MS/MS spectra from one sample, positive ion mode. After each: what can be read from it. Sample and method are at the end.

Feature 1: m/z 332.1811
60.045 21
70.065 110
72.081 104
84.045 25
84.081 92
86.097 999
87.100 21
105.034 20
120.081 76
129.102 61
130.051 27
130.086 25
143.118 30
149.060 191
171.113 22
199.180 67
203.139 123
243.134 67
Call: Ion formula probably C14H26N3O6+. Eluted at 46 s.
Peak formulas, by exact mass: 70.065: C4H8N+ | 72.081: C4H10N+ | 84.081: C5H10N+ | 86.097: C5H12N+ | 120.081: C8H10N+ | 129.102: C6H13N2O+ | 149.060: C9H9O2+ | 199.180: C11H23N2O+ | 203.139: C9H19N2O3+ | 243.134: C11H19N2O4+ (loss of C3H7NO2)

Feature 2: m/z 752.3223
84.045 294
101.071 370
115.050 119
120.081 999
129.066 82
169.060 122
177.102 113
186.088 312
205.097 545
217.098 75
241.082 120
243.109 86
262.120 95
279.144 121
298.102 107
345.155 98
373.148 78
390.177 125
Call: Ion formula probably C31H46N9O13+. Eluted at 43 s.
Peak formulas, by exact mass: 84.045: C4H6NO+ | 101.071: C4H9N2O+ | 115.050: C4H7N2O2+ | 120.081: C8H10N+ | 129.066: C5H9N2O2+ | 169.060: C7H9N2O3+ | 177.102: C10H13N2O+ | 186.088: C7H12N3O3+ | 205.097: C11H13N2O2+ | 217.098: C12H13N2O2+ | 241.082: C10H13N2O5+ | 243.109: C9H15N4O4+ | 298.102: C10H14N6O5+•

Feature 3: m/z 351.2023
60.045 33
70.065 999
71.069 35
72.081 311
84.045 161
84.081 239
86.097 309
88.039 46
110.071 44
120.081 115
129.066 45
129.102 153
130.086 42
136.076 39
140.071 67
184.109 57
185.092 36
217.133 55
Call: Ion formula probably C17H27N4O4+. Another ion of the same compound would help confirm this. Eluted at 42 s.
Peak formulas, by exact mass: 70.065: C4H8N+ | 72.081: C4H10N+ | 84.045: C4H6NO+ | 84.081: C5H10N+ | 86.097: C5H12N+ | 88.039: C3H6NO2+ | 110.071: C5H8N3+ | 120.081: C8H10N+ | 129.066: C5H9N2O2+ | 129.102: C6H13N2O+ | 130.086: C6H12NO2+ | 140.071: C7H10NO2+ | 184.109: C8H14N3O2+ | 217.133: C13H17N2O+

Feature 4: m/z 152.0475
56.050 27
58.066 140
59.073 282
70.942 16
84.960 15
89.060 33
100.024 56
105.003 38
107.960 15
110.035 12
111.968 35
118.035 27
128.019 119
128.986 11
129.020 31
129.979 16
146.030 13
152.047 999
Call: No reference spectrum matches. No confident formula. By mass alone: 89.060 C4H9O2+, 58.066 C3H8N+, 56.050 C3H6N+. Eluted at 44 s.

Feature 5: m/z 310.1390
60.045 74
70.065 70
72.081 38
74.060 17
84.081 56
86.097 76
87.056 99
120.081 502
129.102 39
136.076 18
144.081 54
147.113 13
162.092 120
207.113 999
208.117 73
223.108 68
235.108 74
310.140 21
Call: Likely Ser-Phe-Gly, NC(CO)C(=O)NC(Cc1ccccc1)C(=O)NCC(=O)O or a close isomer (C14H19N3O5, [M+H]+). Likely class: Polypeptides. Eluted at 45 s.
Peak formulas, by exact mass: 60.045: C2H6NO+ | 70.065: C4H8N+ | 84.081: C5H10N+ | 86.097: C5H12N+ | 87.056: C3H7N2O+ | 120.081: C8H10N+ | 144.081: C10H10N+ | 162.092: C10H12NO+ | 207.113: C11H15N2O2+ | 223.108: C11H15N2O3+ (loss of C3H5NO2) | 235.108: C12H15N2O3+ (loss of C2H5NO2) | 310.140: precursor
Ranked candidates for C14H19N3O5 [M+H]+: Ser-Phe-Gly, NC(CO)C(=O)NC(Cc1ccccc1)C(=O)NCC(=O)O: 0.72 | other: 0.28

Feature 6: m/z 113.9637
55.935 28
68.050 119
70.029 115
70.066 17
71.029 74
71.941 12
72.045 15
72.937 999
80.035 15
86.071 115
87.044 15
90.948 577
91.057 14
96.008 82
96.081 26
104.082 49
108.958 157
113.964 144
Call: Probably not a sample metabolite as such: iron adduct ion, FeC2H4NO+. Eluted at 42 s.

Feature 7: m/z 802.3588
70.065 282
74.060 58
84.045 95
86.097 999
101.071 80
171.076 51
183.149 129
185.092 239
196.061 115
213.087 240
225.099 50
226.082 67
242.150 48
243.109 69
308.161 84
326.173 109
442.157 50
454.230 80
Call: C32H52N9O15+; most likely C32H51N9O15 as [M+H]+. No structure assigned. Eluted at 42 s.
Peak formulas, by exact mass: 70.065: C4H8N+ | 74.060: C3H8NO+ | 84.045: C4H6NO+ | 86.097: C5H12N+ | 101.071: C4H9N2O+ | 171.076: C7H11N2O3+ | 183.149: C10H19N2O+ | 185.092: C8H13N2O3+ | 196.061: C9H10NO4+ | 213.087: C9H13N2O4+ | 225.099: C9H13N4O3+ | 226.082: C9H12N3O4+ | 242.150: C11H20N3O3+ | 243.109: C9H15N4O4+ | 308.161: C15H22N3O4+
Ranked candidates for C32H51N9O15 [M+H]+: CCC(C)C(NC(=O)C1CCCN1C(=O)C(N)CC(=O)O)C(=O)NC(CCC(N)=O)C(=O)NC(CC(N)=O)C(=O)NC(C(=O)NC(CC(=O)O)C(=O)O)C(C)O (in silico): 0.17 | other: 0.83

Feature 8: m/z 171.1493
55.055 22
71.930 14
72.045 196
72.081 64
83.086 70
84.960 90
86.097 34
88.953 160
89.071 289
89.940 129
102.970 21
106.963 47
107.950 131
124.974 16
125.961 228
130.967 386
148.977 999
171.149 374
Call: Ion formula probably C9H19N2O+. Much of the strong signal is not assigned to this ion. Eluted at 44 s.
